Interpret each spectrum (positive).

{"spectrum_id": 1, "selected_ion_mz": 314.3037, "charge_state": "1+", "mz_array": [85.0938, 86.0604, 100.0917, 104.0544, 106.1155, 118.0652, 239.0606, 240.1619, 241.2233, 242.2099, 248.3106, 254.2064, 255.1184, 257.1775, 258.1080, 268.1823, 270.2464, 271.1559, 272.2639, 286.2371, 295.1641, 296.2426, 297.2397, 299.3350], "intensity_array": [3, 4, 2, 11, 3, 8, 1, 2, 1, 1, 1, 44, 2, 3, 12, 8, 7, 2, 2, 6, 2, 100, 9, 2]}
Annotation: Ion formula probably C19H40NO2+. A better scan would help confirm this. RT = 1043 s

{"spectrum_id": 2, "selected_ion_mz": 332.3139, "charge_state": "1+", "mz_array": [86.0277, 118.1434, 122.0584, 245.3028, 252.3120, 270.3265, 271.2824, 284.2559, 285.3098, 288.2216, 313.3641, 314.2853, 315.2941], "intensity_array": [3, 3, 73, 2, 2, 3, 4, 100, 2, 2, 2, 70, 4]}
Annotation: Ion formula probably C19H42NO3+. A better scan would help confirm this. RT = 1110 s

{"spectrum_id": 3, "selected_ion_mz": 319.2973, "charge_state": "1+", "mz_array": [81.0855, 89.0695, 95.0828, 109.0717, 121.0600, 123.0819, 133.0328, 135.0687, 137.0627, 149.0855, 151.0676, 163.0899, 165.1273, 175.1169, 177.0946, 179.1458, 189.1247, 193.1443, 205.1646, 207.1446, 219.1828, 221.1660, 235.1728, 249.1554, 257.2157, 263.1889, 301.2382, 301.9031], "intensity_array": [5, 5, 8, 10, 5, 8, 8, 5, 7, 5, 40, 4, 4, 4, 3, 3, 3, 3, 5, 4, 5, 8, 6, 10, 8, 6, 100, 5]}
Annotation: Ion formula probably C22H39O+. A better scan would help confirm this. Some main peaks are unassigned, so the spectrum may be mixed. RT = 1103 s

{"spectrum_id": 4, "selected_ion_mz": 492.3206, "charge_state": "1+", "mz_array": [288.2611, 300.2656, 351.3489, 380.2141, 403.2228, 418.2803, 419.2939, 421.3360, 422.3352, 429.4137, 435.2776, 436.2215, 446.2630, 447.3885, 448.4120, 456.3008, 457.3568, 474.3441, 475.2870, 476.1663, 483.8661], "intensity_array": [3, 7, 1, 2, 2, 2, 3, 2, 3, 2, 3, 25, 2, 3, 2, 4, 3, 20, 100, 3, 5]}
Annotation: Ion formula probably C28H47NO4P+. This ion alone may not settle the call. RT = 1112 s

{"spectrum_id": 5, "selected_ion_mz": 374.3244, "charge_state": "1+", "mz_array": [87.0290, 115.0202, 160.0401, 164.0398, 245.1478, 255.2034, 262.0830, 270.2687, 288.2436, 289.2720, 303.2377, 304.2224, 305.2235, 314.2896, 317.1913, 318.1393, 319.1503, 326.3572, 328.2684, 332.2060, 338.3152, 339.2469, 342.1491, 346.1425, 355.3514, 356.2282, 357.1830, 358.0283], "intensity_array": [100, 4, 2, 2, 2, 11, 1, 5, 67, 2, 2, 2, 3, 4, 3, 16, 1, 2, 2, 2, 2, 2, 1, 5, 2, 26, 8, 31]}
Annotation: Ion formula probably C21H44NO4+. A better scan would help confirm this. Some main peaks are unassigned, so the spectrum may be mixed. RT = 1092 s

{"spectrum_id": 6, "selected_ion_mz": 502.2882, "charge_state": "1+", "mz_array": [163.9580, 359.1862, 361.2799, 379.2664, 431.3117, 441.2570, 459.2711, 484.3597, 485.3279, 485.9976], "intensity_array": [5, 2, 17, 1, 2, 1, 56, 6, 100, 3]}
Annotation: The ion is C23H46NNaO7P+. A better scan would help confirm this. Some main peaks are unassigned, so the spectrum may be mixed. RT = 1104 s

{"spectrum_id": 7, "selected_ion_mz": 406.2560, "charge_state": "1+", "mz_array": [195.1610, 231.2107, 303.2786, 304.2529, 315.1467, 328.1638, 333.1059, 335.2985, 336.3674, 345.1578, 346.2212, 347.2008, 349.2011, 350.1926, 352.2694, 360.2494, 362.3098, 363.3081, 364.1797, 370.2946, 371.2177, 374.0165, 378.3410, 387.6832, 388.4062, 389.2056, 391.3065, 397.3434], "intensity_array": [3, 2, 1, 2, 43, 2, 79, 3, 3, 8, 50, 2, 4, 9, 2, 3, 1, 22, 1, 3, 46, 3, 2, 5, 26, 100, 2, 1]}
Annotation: Ion formula probably C23H36NO5+. A better scan would help confirm this. Some main peaks are unassigned, so the spectrum may be mixed. RT = 1057 s

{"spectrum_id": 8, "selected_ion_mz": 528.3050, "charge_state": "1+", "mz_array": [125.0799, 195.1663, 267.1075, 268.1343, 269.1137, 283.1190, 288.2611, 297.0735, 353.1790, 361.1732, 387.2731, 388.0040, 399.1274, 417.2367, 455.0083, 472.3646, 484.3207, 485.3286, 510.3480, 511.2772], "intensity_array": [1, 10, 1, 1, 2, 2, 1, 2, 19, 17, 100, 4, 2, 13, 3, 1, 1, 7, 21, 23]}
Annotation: The ion is C27H47NO7P+. A better scan would help confirm this. RT = 1044 s

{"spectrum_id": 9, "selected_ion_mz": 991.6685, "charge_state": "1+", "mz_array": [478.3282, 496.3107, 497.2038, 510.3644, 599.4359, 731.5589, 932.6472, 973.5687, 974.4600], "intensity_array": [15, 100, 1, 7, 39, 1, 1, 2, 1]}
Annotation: Ion formula probably C48H101N2O14P2+. A better scan would help confirm this. RT = 1074 s

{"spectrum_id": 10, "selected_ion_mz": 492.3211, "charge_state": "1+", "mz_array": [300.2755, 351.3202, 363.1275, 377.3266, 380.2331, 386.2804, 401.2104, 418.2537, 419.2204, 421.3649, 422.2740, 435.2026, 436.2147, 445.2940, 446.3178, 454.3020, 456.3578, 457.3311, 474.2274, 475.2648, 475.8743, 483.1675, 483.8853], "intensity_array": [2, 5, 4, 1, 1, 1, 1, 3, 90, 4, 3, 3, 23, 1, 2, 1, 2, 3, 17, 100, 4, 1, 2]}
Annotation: Ion formula probably C28H47NO4P+. A better scan would help confirm this. Some main peaks are unassigned, so the spectrum may be mixed. RT = 1051 s

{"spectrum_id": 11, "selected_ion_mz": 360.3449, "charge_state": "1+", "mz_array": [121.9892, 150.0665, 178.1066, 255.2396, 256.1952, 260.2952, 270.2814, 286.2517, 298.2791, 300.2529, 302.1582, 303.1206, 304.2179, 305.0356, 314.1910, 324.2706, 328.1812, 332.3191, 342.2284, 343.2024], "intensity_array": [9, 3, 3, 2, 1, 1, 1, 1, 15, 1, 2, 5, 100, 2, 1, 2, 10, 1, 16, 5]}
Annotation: Ion formula probably C21H46NO3+. A better scan would help confirm this. Some main peaks are unassigned, so the spectrum may be mixed. RT = 1105 s

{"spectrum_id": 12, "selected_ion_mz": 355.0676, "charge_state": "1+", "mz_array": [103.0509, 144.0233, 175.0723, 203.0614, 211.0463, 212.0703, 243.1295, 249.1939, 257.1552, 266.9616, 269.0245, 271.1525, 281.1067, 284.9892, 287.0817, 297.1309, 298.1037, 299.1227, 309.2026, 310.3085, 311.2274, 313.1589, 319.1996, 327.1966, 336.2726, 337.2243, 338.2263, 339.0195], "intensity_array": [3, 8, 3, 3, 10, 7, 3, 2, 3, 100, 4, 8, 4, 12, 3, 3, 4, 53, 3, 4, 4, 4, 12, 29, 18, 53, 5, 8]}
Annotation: Reads as siloxane background ion. A better scan would help confirm this. RT = 1098 s

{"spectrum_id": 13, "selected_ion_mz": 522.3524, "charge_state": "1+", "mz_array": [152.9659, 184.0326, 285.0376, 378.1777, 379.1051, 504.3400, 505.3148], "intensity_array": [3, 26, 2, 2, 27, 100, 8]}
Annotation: The ion is C26H53NO7P+. A better scan would help confirm this. RT = 1111 s

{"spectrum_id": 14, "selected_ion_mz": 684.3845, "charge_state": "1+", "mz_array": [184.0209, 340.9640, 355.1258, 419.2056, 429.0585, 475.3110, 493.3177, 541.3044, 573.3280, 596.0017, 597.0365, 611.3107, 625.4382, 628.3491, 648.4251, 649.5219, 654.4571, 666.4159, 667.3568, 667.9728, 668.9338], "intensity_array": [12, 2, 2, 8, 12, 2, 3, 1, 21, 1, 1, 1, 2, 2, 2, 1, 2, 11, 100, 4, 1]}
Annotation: Ranked ion formulas (unconfirmed): C35H58NO12+ (65% of fragment height); C37H54N3O9+ (62% of fragment height). Neutral losses: NH3 to 667.3568. RT = 1123 s

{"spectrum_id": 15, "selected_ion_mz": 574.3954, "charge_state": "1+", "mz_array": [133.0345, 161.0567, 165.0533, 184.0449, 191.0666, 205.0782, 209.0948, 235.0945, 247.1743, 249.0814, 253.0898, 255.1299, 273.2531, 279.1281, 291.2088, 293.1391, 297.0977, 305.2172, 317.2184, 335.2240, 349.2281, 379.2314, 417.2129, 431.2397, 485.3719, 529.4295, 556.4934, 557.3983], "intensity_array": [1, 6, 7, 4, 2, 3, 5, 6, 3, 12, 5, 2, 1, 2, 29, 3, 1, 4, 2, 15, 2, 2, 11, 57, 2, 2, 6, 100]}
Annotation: Ion formula probably C30H56NO9+. A better scan would help confirm this. Some main peaks are unassigned, so the spectrum may be mixed. RT = 1059 s

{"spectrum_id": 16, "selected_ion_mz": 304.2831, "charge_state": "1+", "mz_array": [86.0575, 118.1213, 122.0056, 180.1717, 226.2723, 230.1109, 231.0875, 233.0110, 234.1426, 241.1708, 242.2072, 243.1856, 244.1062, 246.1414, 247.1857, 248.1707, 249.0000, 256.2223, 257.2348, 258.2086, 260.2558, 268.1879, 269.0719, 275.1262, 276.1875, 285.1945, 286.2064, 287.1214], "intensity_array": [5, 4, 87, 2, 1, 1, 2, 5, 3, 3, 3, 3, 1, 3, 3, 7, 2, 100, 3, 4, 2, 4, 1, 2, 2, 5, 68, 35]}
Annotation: Ion formula probably C17H38NO3+. A better scan would help confirm this. Some main peaks are unassigned, so the spectrum may be mixed. RT = 1088 s

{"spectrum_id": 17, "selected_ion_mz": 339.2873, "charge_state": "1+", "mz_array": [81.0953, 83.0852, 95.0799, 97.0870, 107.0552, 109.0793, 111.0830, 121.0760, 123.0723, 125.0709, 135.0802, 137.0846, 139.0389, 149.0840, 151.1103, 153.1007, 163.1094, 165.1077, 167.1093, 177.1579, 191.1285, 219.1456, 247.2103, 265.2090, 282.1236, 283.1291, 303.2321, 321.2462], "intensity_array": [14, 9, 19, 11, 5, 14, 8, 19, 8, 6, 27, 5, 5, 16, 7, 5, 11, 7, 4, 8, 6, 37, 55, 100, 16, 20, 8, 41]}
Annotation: The ion is C21H39O3+. A better scan would help confirm this. Some main peaks are unassigned, so the spectrum may be mixed. RT = 1096 s

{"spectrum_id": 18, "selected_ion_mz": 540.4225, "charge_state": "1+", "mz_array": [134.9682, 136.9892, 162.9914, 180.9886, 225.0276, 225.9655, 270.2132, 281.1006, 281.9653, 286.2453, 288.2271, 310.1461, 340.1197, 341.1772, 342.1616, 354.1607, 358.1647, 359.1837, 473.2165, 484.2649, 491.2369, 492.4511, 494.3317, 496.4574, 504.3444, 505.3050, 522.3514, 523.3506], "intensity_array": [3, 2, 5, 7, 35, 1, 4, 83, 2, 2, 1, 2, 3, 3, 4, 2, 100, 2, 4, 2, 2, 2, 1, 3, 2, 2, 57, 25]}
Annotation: Ion formula probably C31H58NO6+. A better scan would help confirm this. RT = 1069 s

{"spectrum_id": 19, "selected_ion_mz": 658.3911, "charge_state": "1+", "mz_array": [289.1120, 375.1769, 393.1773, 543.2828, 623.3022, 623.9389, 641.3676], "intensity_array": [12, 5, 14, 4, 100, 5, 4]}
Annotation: Ion formula probably C37H56NO9+. A better scan would help confirm this. Some main peaks are unassigned, so the spectrum may be mixed. RT = 1115 s

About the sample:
Species: Homo sapiens
MS platform: LTQ Orbitrap Velos
Study design: Lipidomics of human 2B4 cells mock-infected or infected with icSARS-CoV or the icSARS-CoV delta ORF6 mutant at MOI 5. Cells were harvested over a time course from 0 to 72 h post-infection, with replicates per group.
Preparation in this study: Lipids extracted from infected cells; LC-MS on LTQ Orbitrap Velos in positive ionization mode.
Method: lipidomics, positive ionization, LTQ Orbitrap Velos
Treatment: mock infection
Dose: MOI 5
Material: cells
Strain: 2B4
Time: 12 h post-infection
Dataset: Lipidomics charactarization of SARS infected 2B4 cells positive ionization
Keywords: proteomics
Repository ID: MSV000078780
